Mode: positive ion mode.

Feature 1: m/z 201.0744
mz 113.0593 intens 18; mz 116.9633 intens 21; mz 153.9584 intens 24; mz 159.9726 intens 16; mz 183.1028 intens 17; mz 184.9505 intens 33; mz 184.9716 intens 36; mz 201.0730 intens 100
Likely inorganic or metal-containing ion. This scan alone may not settle the call. (p = 0.78). It comes off at 1.7 min.

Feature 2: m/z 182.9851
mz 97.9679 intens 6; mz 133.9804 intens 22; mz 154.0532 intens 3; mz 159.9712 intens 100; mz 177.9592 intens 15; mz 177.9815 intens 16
Likely inorganic or metal-containing ion. This scan alone may not settle the call. (p = 0.77). It comes off at 1.7 min.

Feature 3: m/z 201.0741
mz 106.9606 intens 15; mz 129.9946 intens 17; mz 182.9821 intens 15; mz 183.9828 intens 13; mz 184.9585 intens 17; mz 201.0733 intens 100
Likely inorganic or metal-containing ion. This scan alone may not settle the call. (p = 0.78). It comes off at 1.7 min.

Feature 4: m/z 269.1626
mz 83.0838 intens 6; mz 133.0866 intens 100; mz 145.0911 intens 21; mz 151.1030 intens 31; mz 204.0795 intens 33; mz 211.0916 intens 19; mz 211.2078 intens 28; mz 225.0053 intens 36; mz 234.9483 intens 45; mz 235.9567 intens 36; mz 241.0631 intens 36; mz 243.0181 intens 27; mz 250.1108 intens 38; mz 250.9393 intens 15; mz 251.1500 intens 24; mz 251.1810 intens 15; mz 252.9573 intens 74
Losses from the precursor: H2O to 251.1500. Low-mass fragments fit 83.0838 C6H11+. Formula: undetermined. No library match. It comes off at 1.7 min.

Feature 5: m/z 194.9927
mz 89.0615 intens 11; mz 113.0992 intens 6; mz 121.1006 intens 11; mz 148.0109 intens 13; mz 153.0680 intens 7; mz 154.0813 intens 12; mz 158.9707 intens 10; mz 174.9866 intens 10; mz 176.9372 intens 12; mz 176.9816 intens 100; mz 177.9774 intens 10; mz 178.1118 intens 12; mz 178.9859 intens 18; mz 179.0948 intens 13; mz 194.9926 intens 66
The ion is C6H4NaO6+. This scan alone may not settle the call. (p = 0.94). It comes off at 1.7 min.
Chance of each structure for C6H4O6 [M+Na]+: Tetrahydroxyquinone, O=C1C(O)=C(O)C(=O)C(O)=C1O, p=12%; 3,5-dihydroxy-4-oxo-4H-pyran-2-carboxylic acid, O=C(O)c1occ(O)c(=O)c1O, p=8%; none of these, p=80%

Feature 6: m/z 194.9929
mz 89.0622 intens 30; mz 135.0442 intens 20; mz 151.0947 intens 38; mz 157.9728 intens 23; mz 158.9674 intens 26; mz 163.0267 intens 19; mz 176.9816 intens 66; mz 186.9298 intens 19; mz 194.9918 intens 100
Likely inorganic or metal-containing ion. This scan alone may not settle the call. (p = 0.77). It comes off at 1.6 min.

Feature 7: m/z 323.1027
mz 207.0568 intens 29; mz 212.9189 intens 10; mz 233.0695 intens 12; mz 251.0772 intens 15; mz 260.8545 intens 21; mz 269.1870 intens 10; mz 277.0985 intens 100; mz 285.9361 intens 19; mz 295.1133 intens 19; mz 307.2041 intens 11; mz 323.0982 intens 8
Ion formula probably C18H15N2O4+. This scan alone may not settle the call. (p = 0.71). It comes off at 1.7 min.
Assigned peaks: 277.0985 C17H13N2O2+ loss of CH2O2; 233.0695 C15H9N2O+ loss of C3H6O3; 207.0568 C13H7N2O+ loss of C5H8O3
Chance of each structure for C18H14N2O4 [M+H]+: CC(C(=O)O)N1C(=O)c2ccccc2N2C(=O)c3ccccc3C21 (in silico), p=12%; none of these, p=88%

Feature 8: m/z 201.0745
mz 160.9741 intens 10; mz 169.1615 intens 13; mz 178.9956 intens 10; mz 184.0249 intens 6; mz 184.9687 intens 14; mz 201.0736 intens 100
Likely inorganic or metal-containing ion. This scan alone may not settle the call. (p = 0.78). It comes off at 1.7 min.

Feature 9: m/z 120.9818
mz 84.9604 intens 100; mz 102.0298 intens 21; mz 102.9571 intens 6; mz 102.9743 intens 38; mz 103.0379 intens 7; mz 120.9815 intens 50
Losses from the precursor: 2 H2O to 84.9604. Formula: undetermined. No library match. It comes off at 1.7 min.

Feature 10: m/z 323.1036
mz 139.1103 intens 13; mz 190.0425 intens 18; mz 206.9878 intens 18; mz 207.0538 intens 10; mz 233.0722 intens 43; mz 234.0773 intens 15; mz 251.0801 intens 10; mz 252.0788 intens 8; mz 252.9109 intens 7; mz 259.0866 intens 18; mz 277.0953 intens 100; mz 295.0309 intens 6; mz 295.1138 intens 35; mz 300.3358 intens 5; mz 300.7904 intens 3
Ion formula probably C18H15N2O4+. This scan alone may not settle the call. (p = 0.72). It comes off at 1.6 min.
Assigned peaks: 277.0953 C17H13N2O2+ loss of CH2O2; 259.0866 C17H11N2O+ loss of CH2O2 + H2O; 251.0801 C15H11N2O2+ loss of C3H4O2; 233.0722 C15H9N2O+ loss of C3H6O3; 207.0538 C13H7N2O+ loss of C5H8O3
Chance of each structure for C18H14N2O4 [M+H]+: CC(C(=O)O)N1C(=O)c2ccccc2N2C(=O)c3ccccc3C21 (in silico), p=12%; none of these, p=88%

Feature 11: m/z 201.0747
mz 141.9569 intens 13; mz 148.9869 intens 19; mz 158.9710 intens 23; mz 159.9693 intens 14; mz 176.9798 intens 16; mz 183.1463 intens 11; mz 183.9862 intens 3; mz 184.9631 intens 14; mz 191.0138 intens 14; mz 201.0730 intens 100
Likely inorganic or metal-containing ion. This scan alone may not settle the call. (p = 0.78). It comes off at 1.7 min.

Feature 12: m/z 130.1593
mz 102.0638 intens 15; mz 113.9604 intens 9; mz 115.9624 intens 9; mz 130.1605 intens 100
Ion formula probably C8H20N+. It comes off at 1.7 min.

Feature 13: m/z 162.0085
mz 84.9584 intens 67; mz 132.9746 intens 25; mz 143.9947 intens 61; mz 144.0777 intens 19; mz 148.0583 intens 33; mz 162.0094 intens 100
Likely inorganic or metal-containing ion. This scan alone may not settle the call. (p = 0.73). It comes off at 1.6 min.

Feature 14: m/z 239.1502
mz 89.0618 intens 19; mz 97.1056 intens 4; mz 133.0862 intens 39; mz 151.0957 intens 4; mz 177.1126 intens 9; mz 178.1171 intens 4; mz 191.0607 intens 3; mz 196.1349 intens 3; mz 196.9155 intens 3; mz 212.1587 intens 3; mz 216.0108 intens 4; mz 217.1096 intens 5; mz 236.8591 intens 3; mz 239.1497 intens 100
[M+H]+ of C10H22O6, probably pentaethylene glycol, OCCOCCOCCOCCOCCO. This scan alone may not settle the call. (p = 0.86). It comes off at 1.8 min.
Assigned peaks: 239.1497 C10H23O6+ precursor; 177.1126 C8H17O4+ from *CCOCCOCCOCCO; 151.0957 C6H15O4+ from *OCCOCCOCCO; 133.0862 C6H13O3+ from *CCOCCOCCO
Chance of each structure for C10H22O6 [M+H]+: pentaethylene glycol, OCCOCCOCCOCCOCCO, p=86%; none of these, p=14%

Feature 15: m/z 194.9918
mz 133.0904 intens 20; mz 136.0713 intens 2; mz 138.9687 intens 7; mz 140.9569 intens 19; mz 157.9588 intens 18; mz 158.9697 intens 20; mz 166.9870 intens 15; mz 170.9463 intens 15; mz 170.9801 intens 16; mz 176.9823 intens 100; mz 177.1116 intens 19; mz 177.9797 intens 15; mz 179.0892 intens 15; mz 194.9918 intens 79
The ion is C6H4NaO6+. This scan alone may not settle the call. It comes off at 1.7 min.

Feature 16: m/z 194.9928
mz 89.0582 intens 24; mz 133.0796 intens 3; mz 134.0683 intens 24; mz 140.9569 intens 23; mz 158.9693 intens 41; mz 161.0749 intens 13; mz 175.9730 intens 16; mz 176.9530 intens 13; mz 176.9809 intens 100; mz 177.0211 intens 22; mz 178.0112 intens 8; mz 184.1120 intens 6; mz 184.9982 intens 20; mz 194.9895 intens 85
Likely inorganic or metal-containing ion. (p = 0.80). It comes off at 1.8 min.

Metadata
Species: Homo sapiens
Acquired on: maXis
Sample: material: facial skin swab; extract: ethanol-water 1:1; clinical group: healthy; method: C18 reverse phase, ESI positive, maXis
Title: Shiseido skin samples
Keywords: skin, beauty products
Repository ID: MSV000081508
